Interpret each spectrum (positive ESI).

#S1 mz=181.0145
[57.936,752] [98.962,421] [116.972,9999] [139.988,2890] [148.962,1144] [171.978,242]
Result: Likely inorganic or metal-containing ion. Retention 8.3 min.

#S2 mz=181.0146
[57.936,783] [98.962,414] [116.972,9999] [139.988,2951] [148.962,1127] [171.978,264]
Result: Likely inorganic or metal-containing ion. Retention 9.8 min.

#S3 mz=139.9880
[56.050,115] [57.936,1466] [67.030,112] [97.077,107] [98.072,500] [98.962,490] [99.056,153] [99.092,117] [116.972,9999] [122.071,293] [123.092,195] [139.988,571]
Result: Probably not a sample metabolite as such: nickel adduct ion, NiC4H6N2+. Retention 10.0 min.

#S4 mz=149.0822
[54.898,293] [67.030,8017][C3H3N2+ (loss of C4H6N2)] [81.045,836][C4H5N2+ (loss of C3H4N2)] [95.061,348][C5H7N2+ (loss of C2H2N2)] [105.034,488] [107.061,746][C6H7N2+ (loss of CH2N2)] [108.057,1604][C5H6N3+ (loss of C2H3N)] [108.069,1697][C6H8N2+•] [109.064,463] [121.029,958] [122.072,4687][C6H8N3+ (loss of HCN)] [140.082,1601] [149.082,9999][C7H9N4+ (precursor)]
Result: C7H9N4+; most likely C7H8N4 as [M+H]+. No structure assigned. Retention 10.0 min.
Chance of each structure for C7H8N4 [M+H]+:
- (2,6-dimethylpyrimidin-4-yl)cyanamide, Cc1cc(NC#N)nc(C)n1: 0.15
- 5,7-dimethyl-[1,2,4]triazolo[1,5-a]pyrimidine, Cc1cc(C)n2ncnc2n1: 0.10
- 5,7-dimethyl-[1,2,4]triazolo[4,3-c]pyrimidine, Cc1cc2nncn2c(C)n1: 0.05
- 5,7-Dimethyl-[1,2,4]triazolo[4,3-a]pyrimidine, Cc1cc(C)n2cnnc2n1: 0.03
- none of these: 0.67

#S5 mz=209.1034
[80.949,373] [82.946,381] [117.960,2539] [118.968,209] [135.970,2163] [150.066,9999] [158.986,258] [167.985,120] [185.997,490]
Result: By mass alone: 150.066 C7H8N3O+. Candidate ion formulas, none certain: C9H13N4O2+, score 0.15. Retention 11.8 min.

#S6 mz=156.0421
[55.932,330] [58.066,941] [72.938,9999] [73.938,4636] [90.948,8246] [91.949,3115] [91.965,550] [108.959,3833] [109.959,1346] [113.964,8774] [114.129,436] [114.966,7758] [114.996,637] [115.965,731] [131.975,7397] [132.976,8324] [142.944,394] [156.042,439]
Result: Likely inorganic or metal-containing ion. Retention 11.9 min.

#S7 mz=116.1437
[57.936,350] [72.082,174] [74.097,6069][C4H12N+ (loss of C3H6)] [74.938,2881] [75.011,80] [92.949,2293] [110.959,832] [116.144,9999][C7H18N+ (precursor)]
Result: C7H18N+; most likely C7H17N as [M+H]+. No structure assigned. Likely class: Organonitrogen compounds. Retention 11.9 min.

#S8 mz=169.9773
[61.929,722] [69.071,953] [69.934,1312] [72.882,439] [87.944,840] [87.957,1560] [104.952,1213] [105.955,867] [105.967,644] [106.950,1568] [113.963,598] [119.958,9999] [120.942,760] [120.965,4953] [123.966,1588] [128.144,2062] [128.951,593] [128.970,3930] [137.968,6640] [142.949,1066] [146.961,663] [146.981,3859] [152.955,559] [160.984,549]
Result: Likely inorganic or metal-containing ion. Retention 12.0 min.

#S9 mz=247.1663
[55.935,116] [124.087,9999][C6H10N3+] [148.087,375] [165.114,296] [180.888,635] [182.956,256] [189.113,134] [190.872,127] [197.891,323] [198.899,195] [200.966,200] [206.140,156] [208.883,2883] [215.902,353] [226.894,5634] [236.878,533]
Result: Best ion formula, uncertain: C12H19N6+. The call may need more than this one scan. Retention 12.1 min.

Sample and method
Organism: Homo sapiens
MS platform: Q Exactive
Sample: extract: methanol-water (4:1); clinical group: healthy; method: C18 reverse phase, positive mode, Q Exactive; material: cerebrospinal fluid
Study: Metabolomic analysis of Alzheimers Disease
Tags: Alzheimer's, Plasma, CSF
Repository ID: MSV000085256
